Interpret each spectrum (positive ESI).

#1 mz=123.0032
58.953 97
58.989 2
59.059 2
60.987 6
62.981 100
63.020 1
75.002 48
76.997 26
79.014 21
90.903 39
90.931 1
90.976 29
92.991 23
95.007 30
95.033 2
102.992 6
Reads as inorganic or metal-containing ion. This scan alone may not settle the call. Confidence 0.65. Elutes at 12.9 min.

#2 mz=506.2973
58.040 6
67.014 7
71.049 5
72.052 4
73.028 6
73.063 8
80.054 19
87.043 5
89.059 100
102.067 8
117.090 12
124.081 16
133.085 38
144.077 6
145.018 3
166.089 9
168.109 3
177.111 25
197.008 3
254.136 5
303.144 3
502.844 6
Not annotated. Elutes at 12.9 min.

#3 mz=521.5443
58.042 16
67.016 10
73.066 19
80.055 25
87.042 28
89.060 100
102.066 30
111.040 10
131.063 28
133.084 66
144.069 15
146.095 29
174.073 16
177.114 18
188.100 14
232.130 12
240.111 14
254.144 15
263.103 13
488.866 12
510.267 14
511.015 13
No confident match or formula. Elutes at 12.9 min.

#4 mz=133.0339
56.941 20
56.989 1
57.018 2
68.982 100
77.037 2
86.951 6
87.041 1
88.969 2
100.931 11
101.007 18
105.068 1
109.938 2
Likely magnesium adduct ion: MgC3H9O4+. Confidence 0.74. Elutes at 13.0 min.

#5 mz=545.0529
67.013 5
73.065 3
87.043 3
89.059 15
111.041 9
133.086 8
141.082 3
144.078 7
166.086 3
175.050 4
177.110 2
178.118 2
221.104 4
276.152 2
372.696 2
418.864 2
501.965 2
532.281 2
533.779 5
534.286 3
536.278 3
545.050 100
Unassigned. Elutes at 13.0 min.

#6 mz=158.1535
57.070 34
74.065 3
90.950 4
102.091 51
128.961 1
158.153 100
Likely formula C9H19NO ([M+H]+, ion C9H20NO+). Confidence 0.89. Elutes at 13.0 min.
Ranked candidates for C9H19NO [M+H]+: N,N-dibutylformamide, CCCCN(C=O)CCCC (0.42) | N-tert-butyl-2,2-dimethylpropanamide, CC(C)(C)NC(=O)C(C)(C)C (0.08) | not listed (0.50)
Fragment ions: 158.153 precursor | 102.091 C5H12NO+ (loss of C4H8) | 57.070 C4H9+

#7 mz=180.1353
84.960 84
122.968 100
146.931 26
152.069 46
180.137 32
Best ion formula, uncertain: C9H19NNaO+. This ion alone may not settle the call. Much of the strong signal is not assigned to this ion. Elutes at 13.0 min.

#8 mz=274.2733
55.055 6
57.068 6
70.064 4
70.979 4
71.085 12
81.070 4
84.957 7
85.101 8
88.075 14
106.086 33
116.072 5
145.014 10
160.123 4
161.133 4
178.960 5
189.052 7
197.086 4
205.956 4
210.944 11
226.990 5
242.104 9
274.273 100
Best ion formula, uncertain: C16H36NO2+. Confidence 0.86. Elutes at 13.1 min.
Ranked candidates for C16H32O2 [M+NH4]+: Palmitic acid, CCCCCCCCCCCCCCCC(=O)O (0.30) | Methyl pentadecanoate, CCCCCCCCCCCCCCC(=O)OC (0.06) | not listed (0.64)
Fragment ions: 274.273 precursor | 106.086 C4H12NO2+ | 88.075 C4H10NO+ | 85.101 C6H13+ | 81.070 C6H9+ | 71.085 C5H11+ | 70.064 C4H8N+ | 57.068 C4H9+ | 55.055 C4H7+

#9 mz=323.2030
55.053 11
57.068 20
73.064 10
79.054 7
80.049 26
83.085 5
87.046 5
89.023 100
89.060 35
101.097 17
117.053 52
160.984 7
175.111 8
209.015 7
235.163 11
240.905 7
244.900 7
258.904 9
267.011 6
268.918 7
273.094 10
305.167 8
No annotation. Elutes at 13.2 min.

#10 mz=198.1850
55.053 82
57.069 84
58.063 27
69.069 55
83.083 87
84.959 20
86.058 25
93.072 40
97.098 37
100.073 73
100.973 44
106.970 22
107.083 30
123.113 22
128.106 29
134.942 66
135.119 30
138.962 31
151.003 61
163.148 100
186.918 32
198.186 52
Likely formula C12H23NO ([M+H]+, ion C12H24NO+). Elutes at 13.2 min.

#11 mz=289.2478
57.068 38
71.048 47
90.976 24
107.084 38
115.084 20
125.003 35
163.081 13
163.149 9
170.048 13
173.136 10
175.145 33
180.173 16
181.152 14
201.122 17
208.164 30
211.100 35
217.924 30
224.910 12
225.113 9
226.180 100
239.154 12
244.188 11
Ranked ion formulas (unconfirmed): C15H33N2O3+ (score 0.13, explains 42%). Losses from the precursor: C2H7N to 244.188. Elutes at 13.2 min.

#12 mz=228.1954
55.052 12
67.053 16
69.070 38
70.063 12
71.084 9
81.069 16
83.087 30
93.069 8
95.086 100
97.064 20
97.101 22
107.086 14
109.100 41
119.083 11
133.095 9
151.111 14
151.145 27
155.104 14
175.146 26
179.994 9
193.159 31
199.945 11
The ion is C13H26NO2+. This scan alone may not settle the call. Confidence 0.97. Elutes at 13.3 min.
Fragment ions: 193.159 C13H21O+ (loss of H2O + NH3) | 175.146 C13H19+ (loss of 2 H2O + NH3) | 155.104 C9H15O2+ (loss of C4H11N) | 151.111 C10H15O+ (loss of C3H11NO) | 109.100 C8H13+ | 107.086 C8H11+ | 97.101 C7H13+ | 97.064 C6H9O+ | 95.086 C7H11+ | 93.069 C7H9+ | 83.087 C6H11+ | 81.069 C6H9+ | 71.084 C5H11+ | 70.063 C4H8N+ | 69.070 C5H9+ | 67.053 C5H7+

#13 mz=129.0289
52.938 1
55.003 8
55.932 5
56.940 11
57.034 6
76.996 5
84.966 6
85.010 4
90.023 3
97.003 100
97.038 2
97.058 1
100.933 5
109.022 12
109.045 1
Best ion formula, uncertain: C4H5N2O3+. Confidence 0.60. Elutes at 13.3 min.
Fragment ions: 97.003 C3HN2O2+ (loss of CH4O) | 57.034 C3H5O+ (loss of CN2O2)

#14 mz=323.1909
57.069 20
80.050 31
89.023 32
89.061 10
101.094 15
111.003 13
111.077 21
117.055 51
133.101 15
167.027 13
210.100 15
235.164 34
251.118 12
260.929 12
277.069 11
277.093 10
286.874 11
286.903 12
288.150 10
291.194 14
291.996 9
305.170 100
Losses from the precursor: H2O + NH3 to 288.150. Elutes at 13.3 min.

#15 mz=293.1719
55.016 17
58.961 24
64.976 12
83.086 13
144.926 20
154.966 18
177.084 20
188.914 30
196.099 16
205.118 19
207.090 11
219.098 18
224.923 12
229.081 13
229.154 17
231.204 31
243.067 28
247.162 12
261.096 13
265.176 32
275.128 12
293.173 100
Best ion formula, uncertain: C17H25O4+. This scan alone may not settle the call. Much of the strong signal is not assigned to this ion. Elutes at 13.3 min.

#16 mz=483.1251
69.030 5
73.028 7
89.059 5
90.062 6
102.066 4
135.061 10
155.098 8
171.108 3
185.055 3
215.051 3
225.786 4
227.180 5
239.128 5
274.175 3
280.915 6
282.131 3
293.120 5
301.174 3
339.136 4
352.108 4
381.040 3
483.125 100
Unassigned. Elutes at 13.3 min.

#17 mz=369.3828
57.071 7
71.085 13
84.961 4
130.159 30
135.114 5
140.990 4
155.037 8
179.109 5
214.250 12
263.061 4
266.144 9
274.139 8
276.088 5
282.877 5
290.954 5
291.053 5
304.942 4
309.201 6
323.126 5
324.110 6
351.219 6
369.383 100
The ion is C23H49N2O+. This scan alone may not settle the call. Elutes at 13.3 min.

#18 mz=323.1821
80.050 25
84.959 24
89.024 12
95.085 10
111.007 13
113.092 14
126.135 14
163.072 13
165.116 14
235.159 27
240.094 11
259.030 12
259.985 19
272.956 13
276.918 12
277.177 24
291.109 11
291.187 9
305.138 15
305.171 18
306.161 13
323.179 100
Losses from the precursor: H2O to 305.171. Elutes at 13.3 min.

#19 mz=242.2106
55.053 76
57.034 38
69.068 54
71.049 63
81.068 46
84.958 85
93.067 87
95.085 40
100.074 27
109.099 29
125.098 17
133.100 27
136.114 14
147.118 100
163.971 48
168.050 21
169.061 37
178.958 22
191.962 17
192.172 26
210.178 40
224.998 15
Not annotated. Elutes at 13.3 min.

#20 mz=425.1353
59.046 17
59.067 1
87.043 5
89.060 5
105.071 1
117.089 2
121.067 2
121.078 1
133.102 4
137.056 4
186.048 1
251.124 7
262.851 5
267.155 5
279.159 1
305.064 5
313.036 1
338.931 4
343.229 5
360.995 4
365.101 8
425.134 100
Best ion formula, uncertain: C22H26KO6+. This ion alone may not settle the call. Elutes at 13.3 min.

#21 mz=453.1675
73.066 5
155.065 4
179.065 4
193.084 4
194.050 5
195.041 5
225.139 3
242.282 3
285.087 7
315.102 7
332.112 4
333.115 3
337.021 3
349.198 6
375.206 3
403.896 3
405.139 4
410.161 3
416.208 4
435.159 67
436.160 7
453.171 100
Best ion formula, uncertain: C24H30KO6+. This ion alone may not settle the call. Confidence 0.52. Elutes at 13.4 min.
Fragment ions: 435.159 C24H28KO5+ (loss of H2O) | 349.198 C20H29O5+ | 285.087 C15H18KO3+ | 193.084 C11H13O3+ | 73.066 C4H9O+

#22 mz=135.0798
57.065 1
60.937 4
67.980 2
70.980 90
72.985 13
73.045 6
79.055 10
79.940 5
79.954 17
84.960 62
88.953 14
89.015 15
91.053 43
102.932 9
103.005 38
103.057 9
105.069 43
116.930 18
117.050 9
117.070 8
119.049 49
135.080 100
Likely formula C9H10O ([M+H]+, ion C9H11O+). Much of the strong signal is not assigned to this ion. Elutes at 13.4 min.

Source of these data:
Source: Mus musculus
Instrument: 6545 Q-TOF LC/MS
Extract: chloroform-methanol-water (1:3:1)
Material: bronchoalveolar lavage fluid
Treatment: LPS ARDS plus IL10 engineered EVs
Health: ARDS model
Latitude and longitude as deposited: 40.00 N, 83.02 W
Dataset: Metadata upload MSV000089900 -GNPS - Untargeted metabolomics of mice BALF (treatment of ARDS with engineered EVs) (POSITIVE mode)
